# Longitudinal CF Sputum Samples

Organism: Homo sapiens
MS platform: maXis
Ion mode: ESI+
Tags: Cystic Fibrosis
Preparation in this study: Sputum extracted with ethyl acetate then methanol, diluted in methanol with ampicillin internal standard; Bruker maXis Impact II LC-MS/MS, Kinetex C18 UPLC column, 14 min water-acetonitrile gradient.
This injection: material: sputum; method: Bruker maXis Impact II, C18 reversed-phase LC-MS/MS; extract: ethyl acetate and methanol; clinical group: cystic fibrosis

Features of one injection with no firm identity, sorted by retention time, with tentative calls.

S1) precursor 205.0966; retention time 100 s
90.0451; 0.117
91.0551; 0.306 [C7H7+ (C4H6N2O2 lost)]
103.0530; 0.090
115.0530; 0.829
116.0613; 0.196 [C9H8+•]
117.0594; 0.717
118.0657; 1.000 [C8H8N+ (C3H5NO2 lost)]
119.0676; 0.197
127.0549; 0.141 [C10H7+ (CH6N2O2 lost)]
128.0446; 0.162
129.0447; 0.085 [C8H5N2+ (C3H8O2 lost)]
130.0659; 0.612 [C9H8N+ (C2H5NO2 lost)]
131.0676; 0.075
132.0810; 0.389 [C9H10N+ (C2H3NO2 lost)]
142.0638; 0.662
143.0736; 0.801 [C10H9N+•]
146.0596; 0.414 [C9H8NO+ (C2H5NO lost)]
147.0736; 0.129
155.0596; 0.083 [C10H7N2+ (CH6O2 lost)]
157.0754; 0.086 [C10H9N2+ (CH4O2 lost)]
159.0890; 0.115
170.0614; 0.126
Annotation: Ion C11H13N2O2+, likely [M+H]+ of C11H12N2O2; structure open. This scan alone may not settle the call. Confidence 0.80.
Ranked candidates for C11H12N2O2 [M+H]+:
  Tryptophan, NC(Cc1c[nH]c2ccccc12)C(=O)O, p=0.13
  something else, p=0.87

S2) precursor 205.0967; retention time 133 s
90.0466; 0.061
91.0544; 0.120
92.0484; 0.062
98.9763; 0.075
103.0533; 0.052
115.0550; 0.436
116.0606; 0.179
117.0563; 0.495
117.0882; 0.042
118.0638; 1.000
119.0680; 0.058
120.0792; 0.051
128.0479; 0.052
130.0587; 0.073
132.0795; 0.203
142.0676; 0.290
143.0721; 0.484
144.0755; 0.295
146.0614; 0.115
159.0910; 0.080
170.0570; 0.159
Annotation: Composition C11H13N2O2+; not identified further. This scan alone may not settle the call.

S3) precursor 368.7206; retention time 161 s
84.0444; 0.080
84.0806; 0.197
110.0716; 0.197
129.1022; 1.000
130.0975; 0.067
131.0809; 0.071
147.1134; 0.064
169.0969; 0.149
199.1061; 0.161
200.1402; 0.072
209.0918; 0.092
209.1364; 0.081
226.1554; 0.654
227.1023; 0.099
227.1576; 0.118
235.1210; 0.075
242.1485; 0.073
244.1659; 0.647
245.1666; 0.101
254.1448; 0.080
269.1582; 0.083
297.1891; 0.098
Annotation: Low-mass fragments fit 131.0809 C5H11N2O2+, 130.0975 C5H12N3O+, 129.1022 C6H13N2O+, 84.0806 C5H10N+, 84.0444 C4H6NO+.

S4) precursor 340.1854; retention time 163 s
84.0843; 0.242
101.1061; 0.106
110.0719; 1.000 [C5H8N3+]
112.0869; 0.131 [C5H10N3+]
113.0744; 0.081
120.0802; 0.188 [C8H10N+]
129.1009; 0.341
136.0733; 0.252
137.0776; 0.109
181.1051; 0.087
187.1090; 0.106
188.0698; 0.098
197.1286; 0.085 [C10H17N2O2+ (C6H9NO3 lost)]
209.0958; 0.099 [C15H13O+ (CH13N3O4 lost)]
211.1070; 0.109 [C10H15N2O3+ (C6H11NO2 lost)]
211.1501; 0.102
226.1163; 0.131
229.1549; 0.151 [C11H21N2O3+ (C5H5NO2 lost)]
231.1054; 0.112
249.1192; 0.087
273.1258; 0.105
301.1270; 0.089
Annotation: Best ion formula, uncertain: C16H26N3O5+. Confidence 0.53.

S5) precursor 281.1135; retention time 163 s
91.0529; 0.146
100.0803; 0.071
104.0473; 0.084
108.0459; 0.172
116.0485; 0.081 [C8H6N+ (C5H11NO5 lost)]
117.0576; 0.085
118.0655; 0.089 [C8H8N+ (C5H9NO5 lost)]
120.0797; 1.000 [C8H10N+ (C5H7NO5 lost)]
121.0888; 0.120 [C8H11N+•]
123.0564; 0.085
124.0882; 0.074
125.0687; 0.093
145.0246; 0.070 [C4H5N2O4+ (C9H12O lost)]
147.1215; 0.081
149.0342; 0.106 [C7H5N2O2+ (C6H12O3 lost)]
154.0749; 0.085
156.0123; 0.070
165.0257; 0.074
172.0741; 0.204
186.0322; 0.107
198.0927; 0.077
268.0671; 0.076
Annotation: Ion C13H17N2O5+, likely [M+H]+ of C13H16N2O5; structure open. This scan alone may not settle the call. Confidence 0.78.
Ranked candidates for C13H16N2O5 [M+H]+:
  H-phe-asp-oh, NC(Cc1ccccc1)C(=O)NC(CC(=O)O)C(=O)O, p=0.26
  Asp-Phe, NC(CC(=O)O)C(=O)NC(Cc1ccccc1)C(=O)O, p=0.14
  something else, p=0.60

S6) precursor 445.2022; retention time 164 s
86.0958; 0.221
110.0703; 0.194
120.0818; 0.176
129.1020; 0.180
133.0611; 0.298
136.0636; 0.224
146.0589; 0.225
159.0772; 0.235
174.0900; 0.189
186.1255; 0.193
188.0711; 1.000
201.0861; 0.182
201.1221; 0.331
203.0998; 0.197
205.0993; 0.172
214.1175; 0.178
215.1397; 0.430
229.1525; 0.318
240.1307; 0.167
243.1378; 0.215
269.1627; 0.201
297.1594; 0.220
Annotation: Low-mass fragments fit 129.1020 C6H13N2O+, 86.0958 C5H12N+.

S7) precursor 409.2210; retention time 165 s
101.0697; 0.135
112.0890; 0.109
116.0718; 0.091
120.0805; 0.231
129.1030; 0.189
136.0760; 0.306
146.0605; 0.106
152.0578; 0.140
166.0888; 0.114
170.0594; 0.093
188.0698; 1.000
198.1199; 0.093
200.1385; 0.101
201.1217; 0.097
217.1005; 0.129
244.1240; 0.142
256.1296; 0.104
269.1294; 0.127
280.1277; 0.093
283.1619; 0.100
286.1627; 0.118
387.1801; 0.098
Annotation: Low-mass fragments fit 136.0760 C8H10NO+, 120.0805 C8H10N+.

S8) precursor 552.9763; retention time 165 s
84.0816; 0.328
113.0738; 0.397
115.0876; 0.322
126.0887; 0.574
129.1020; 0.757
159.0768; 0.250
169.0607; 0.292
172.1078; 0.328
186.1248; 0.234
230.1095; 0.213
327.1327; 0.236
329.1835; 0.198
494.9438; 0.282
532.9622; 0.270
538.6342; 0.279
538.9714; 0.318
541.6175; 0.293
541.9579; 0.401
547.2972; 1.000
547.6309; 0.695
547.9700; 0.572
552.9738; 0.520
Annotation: Low-mass fragments fit 172.1078 C7H14N3O2+, 169.0607 C7H9N2O3+, 129.1020 C6H13N2O+.

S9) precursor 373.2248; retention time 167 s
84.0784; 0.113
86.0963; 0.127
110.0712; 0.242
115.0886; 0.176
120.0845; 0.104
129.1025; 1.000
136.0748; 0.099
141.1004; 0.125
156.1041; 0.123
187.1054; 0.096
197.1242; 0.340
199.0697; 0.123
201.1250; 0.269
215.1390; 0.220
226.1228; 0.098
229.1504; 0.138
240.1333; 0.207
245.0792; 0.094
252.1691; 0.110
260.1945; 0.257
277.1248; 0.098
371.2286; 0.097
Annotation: Low-mass fragments fit 129.1025 C6H13N2O+, 110.0712 C5H8N3+, 86.0963 C5H12N+.

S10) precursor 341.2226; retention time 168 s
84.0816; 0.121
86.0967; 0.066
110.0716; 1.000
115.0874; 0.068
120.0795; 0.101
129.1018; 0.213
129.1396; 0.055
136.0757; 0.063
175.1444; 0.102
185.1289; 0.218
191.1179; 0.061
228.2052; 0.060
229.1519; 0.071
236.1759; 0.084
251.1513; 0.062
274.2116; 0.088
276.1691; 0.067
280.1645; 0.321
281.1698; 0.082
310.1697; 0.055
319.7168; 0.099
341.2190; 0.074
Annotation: Low-mass fragments fit 136.0757 C8H10NO+, 86.0967 C5H12N+.

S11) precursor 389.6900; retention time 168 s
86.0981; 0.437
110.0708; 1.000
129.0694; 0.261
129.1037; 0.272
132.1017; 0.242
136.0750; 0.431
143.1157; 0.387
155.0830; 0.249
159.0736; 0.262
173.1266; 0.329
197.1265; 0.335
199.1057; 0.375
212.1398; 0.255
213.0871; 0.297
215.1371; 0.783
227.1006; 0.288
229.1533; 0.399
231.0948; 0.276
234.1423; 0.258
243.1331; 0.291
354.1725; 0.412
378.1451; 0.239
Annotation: Low-mass fragments fit 132.1017 C6H14NO2+, 129.0694 C10H9+, 110.0708 C5H8N3+.

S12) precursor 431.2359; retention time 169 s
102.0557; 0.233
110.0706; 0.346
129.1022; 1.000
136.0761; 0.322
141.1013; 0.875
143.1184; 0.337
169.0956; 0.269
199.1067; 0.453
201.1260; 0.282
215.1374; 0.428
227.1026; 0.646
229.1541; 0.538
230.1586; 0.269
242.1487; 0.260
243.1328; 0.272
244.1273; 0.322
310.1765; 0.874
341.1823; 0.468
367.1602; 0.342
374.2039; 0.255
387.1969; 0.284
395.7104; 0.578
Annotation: Low-mass fragments fit 143.1184 C7H15N2O+, 136.0761 C8H10NO+, 129.1022 C6H13N2O+, 110.0706 C5H8N3+. Formula candidates: C19H32N6NaO4+, score 0.30.

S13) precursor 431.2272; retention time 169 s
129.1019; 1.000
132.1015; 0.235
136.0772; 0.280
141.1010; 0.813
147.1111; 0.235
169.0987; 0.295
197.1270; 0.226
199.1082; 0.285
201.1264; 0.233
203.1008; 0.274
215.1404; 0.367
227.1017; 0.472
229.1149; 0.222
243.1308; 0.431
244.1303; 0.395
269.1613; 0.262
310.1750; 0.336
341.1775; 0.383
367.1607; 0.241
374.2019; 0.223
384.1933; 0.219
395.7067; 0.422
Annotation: Low-mass fragments fit 129.1019 C6H13N2O+. Formula candidates: C19H33N6NaO2P+, score 0.15.

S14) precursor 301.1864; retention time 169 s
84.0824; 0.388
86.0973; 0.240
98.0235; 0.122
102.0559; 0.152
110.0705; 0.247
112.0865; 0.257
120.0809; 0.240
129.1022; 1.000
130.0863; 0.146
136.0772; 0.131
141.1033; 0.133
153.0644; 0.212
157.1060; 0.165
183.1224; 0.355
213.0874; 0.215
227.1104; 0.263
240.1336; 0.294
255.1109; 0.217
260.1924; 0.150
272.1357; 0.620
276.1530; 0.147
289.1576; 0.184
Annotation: Low-mass fragments fit 130.0863 C6H12NO2+, 129.1022 C6H13N2O+, 120.0809 C8H10N+, 112.0865 C5H10N3+, 110.0705 C5H8N3+, 98.0235 C4H4NO2+.

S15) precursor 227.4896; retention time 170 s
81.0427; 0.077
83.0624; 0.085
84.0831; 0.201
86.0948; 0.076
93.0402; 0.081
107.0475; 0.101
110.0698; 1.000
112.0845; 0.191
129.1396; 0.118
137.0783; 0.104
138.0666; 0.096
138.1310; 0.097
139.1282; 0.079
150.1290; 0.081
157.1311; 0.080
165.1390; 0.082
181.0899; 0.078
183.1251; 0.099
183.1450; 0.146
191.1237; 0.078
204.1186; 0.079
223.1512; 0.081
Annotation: No confident match or formula.

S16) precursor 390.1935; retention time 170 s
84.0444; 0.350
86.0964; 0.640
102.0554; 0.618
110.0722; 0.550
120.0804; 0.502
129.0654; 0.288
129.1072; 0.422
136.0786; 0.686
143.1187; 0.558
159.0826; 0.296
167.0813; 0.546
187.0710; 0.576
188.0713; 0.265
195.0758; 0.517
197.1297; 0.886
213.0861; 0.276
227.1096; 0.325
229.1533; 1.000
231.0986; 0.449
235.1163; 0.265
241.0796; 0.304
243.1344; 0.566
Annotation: Low-mass fragments fit 167.0813 C8H11N2O2+, 129.0654 C5H9N2O2+, 120.0804 C8H10N+, 102.0554 C4H8NO2+, 86.0964 C5H12N+, 84.0444 C4H6NO+.

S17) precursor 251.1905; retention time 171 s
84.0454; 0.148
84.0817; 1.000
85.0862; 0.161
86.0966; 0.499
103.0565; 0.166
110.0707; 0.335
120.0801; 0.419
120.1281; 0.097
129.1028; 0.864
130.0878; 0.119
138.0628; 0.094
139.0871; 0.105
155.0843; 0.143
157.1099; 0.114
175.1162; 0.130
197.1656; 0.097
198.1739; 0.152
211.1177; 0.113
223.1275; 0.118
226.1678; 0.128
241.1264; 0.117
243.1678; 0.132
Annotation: Low-mass fragments fit 86.0966 C5H12N+.

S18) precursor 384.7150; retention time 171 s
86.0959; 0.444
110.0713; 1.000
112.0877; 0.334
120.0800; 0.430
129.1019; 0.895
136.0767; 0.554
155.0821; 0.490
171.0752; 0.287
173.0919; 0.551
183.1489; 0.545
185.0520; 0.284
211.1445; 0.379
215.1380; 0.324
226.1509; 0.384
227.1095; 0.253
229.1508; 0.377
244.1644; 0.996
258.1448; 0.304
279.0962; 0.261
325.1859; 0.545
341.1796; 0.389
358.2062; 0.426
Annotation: Low-mass fragments fit 173.0919 C7H13N2O3+, 129.1019 C6H13N2O+, 120.0800 C8H10N+, 110.0713 C5H8N3+, 86.0959 C5H12N+.

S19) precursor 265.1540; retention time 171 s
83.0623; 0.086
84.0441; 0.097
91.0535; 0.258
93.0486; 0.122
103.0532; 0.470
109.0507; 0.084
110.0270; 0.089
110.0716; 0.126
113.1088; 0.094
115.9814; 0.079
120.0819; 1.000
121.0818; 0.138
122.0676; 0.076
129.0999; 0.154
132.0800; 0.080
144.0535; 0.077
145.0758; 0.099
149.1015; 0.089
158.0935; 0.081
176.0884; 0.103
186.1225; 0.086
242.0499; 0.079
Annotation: Ion C14H21N2O3+, likely [M+H]+ of C14H20N2O3; structure open.

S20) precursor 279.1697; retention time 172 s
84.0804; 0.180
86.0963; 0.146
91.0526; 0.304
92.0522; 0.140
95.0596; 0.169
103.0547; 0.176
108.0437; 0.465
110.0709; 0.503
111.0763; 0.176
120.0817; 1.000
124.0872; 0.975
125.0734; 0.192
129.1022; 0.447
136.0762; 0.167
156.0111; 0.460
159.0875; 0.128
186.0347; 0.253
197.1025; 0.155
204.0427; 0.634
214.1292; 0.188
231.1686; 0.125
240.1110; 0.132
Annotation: Best ion formula, uncertain: C15H23N2O3+.

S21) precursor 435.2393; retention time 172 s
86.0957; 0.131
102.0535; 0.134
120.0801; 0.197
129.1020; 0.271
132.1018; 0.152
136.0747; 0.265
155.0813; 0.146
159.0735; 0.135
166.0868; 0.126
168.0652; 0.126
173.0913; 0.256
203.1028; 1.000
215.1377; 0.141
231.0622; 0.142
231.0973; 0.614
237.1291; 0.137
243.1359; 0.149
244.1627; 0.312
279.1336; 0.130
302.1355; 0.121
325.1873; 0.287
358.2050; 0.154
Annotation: Low-mass fragments fit 173.0913 C7H13N2O3+, 166.0868 C9H12NO2+, 155.0813 C7H11N2O2+, 132.1018 C6H14NO2+, 129.1020 C6H13N2O+, 120.0801 C8H10N+, 86.0957 C5H12N+.

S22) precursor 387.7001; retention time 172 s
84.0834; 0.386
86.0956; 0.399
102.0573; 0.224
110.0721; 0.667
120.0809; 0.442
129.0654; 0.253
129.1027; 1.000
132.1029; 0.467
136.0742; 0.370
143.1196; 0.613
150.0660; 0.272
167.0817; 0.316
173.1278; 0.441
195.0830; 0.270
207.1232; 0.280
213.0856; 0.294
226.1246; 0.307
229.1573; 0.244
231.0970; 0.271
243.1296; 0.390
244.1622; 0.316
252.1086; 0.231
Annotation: Low-mass fragments fit 167.0817 C8H11N2O2+, 129.1027 C6H13N2O+, 129.0654 C5H9N2O2+, 120.0809 C8H10N+, 86.0956 C5H12N+.
